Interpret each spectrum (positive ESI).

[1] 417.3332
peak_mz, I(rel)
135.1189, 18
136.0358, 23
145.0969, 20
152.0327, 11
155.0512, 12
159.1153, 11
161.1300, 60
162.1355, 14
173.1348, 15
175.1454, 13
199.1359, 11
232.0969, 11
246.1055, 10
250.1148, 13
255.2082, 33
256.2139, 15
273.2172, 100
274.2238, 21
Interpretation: Tentative composition C27H45O3+. Much of the strong signal is not assigned to this ion. Elutes at 12.7 min.

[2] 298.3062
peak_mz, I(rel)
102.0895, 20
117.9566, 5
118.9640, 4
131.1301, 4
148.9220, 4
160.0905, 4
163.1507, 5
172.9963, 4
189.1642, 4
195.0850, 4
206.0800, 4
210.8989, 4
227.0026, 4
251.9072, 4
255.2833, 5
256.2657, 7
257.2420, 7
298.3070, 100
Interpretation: No formula scored well. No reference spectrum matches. Elutes at 12.9 min.

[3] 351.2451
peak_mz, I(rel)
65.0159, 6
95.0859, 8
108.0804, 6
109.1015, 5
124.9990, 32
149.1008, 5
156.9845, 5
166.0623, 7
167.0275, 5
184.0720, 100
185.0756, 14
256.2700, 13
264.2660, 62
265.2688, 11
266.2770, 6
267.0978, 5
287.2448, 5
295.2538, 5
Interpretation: By mass alone: 108.0804 C7H10N+, 95.0859 C7H11+. No formula scored well. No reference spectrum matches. Elutes at 13.0 min.

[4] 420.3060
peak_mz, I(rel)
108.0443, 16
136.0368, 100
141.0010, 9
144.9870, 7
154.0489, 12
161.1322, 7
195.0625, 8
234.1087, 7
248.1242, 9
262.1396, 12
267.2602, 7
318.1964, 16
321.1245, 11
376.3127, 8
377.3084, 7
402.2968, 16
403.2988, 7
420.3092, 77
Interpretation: Neutral losses: H2O to 402.2968. By mass alone: 161.1322 C12H17+. No formula scored well. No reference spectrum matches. Elutes at 13.1 min.

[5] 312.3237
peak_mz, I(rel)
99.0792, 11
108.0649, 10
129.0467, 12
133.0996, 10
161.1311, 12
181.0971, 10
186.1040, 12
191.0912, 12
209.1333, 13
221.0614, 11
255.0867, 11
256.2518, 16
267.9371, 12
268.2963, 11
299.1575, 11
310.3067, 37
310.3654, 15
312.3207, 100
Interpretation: By mass alone: 108.0649 C3H10NO3+. No formula scored well. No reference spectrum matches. Elutes at 13.2 min.

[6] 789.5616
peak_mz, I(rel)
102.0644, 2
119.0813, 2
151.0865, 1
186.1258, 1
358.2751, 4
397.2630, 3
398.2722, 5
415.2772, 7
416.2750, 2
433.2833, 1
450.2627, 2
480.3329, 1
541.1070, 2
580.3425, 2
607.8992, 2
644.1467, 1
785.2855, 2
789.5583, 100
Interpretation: Tentative composition C48H78NaO7+. This scan alone may not settle the call. Elutes at 13.3 min.

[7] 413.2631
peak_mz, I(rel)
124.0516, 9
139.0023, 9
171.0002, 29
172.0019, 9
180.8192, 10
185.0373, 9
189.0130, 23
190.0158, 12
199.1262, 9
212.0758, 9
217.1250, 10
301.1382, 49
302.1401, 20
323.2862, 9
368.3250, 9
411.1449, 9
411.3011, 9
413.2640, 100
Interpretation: Ion formula C24H38NaO4+; adduct and structure open. This scan alone may not settle the call. Elutes at 13.5 min.

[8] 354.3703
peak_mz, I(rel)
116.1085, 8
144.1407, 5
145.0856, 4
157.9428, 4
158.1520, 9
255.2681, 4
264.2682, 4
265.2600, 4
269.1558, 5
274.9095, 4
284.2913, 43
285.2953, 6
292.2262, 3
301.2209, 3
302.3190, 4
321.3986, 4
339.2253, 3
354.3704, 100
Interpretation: Tentative composition C23H48NO+. Elutes at 13.9 min.

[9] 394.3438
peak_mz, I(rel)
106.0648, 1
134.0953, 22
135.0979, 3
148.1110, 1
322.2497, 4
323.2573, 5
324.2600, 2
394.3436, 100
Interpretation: Likely DODPA, CC(C)(C)CC(C)(C)c1ccc(Nc2ccc(C(C)(C)CC(C)(C)C)cc2)cc1 (C28H43N, [M+H]+). Class: Benzene and substituted derivatives. Elutes at 14.1 min.
Fragment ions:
- 134.0953: C9H12N+
- 322.2497: C23H32N+ (piece *C(C)(C)c1ccc(Nc2ccc(C(C)(C)CC(C)(C)C)cc2)cc1)
- 394.3436: precursor
Ranked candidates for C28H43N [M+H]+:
- DODPA, CC(C)(C)CC(C)(C)c1ccc(Nc2ccc(C(C)(C)CC(C)(C)C)cc2)cc1, p=71%
- CCCCCC(C)(C)c1ccc(Nc2ccc(C(C)(C)CCCCC)cc2)cc1, p=12%
- CCC(C)(C)C(C)(C)c1ccc(Nc2ccc(C(C)(C)C(C)(C)CC)cc2)cc1, p=4%
- other, p=13%

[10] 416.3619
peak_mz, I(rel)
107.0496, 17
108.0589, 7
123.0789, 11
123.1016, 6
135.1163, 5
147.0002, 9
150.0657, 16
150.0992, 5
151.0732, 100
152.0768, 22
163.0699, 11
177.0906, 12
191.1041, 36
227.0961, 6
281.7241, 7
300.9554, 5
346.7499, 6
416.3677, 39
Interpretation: By mass alone: 135.1163 C10H15+. Ranked ion formulas (unconfirmed): C26H46N3O+ 0.16. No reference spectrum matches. Elutes at 14.6 min.

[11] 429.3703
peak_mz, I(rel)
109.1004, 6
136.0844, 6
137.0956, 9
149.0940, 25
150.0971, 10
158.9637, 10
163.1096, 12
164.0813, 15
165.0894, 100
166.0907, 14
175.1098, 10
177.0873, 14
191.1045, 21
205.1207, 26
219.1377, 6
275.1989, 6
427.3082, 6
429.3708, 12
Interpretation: Ion formula C29H49O2+; adduct and structure open. Class: Prenol lipids. This scan alone may not settle the call. Elutes at 14.9 min.
Fragment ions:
- 109.1004: C8H13+
- 137.0956: C9H13O+
- 165.0894: C10H13O2+
- 175.1098: C12H15O+
- 205.1207: C13H17O2+
- 219.1377: C14H19O2+
- 275.1989: C18H27O2+
Ranked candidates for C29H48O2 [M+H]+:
- C=C(C)CCCC(C)CCCC(C)CCCC1(C)CCc2c(C)c(O)c(C)c(C)c2O1, p=30%
- C=C(C)C(CCC(C)CCCC(C)C)CCC1(C)CCc2c(C)c(O)c(C)c(C)c2O1, p=3%
- other, p=67%

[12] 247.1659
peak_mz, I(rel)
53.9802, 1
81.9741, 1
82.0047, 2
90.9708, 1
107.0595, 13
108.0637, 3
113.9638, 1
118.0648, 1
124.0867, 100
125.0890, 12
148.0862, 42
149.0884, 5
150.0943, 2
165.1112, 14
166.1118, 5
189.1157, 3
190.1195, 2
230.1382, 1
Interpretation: Tentative composition C12H19N6+. This scan alone may not settle the call. Elutes at 16.2 min.
Fragment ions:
- 107.0595: C6H7N2+
- 124.0867: C6H10N3+
- 148.0862: C8H10N3+

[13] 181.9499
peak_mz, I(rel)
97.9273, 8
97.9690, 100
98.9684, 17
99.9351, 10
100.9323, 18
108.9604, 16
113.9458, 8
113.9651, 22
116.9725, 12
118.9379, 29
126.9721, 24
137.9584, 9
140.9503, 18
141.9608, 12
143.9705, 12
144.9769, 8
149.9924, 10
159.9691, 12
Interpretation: Reads as inorganic or metal-containing ion. This scan alone may not settle the call. Elutes at 16.5 min.

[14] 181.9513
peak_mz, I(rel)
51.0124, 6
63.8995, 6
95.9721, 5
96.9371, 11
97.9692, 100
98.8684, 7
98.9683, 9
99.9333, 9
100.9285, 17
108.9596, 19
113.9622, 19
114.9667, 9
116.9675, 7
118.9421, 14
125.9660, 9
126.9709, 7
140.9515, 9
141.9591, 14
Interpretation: Reads as inorganic or metal-containing ion. Elutes at 16.5 min.

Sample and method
The study covers: Homo sapiens, Rattus norvegicus
Instrument: maXis
Preparation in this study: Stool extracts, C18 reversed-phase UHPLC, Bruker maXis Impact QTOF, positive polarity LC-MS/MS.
Material: stool
Method: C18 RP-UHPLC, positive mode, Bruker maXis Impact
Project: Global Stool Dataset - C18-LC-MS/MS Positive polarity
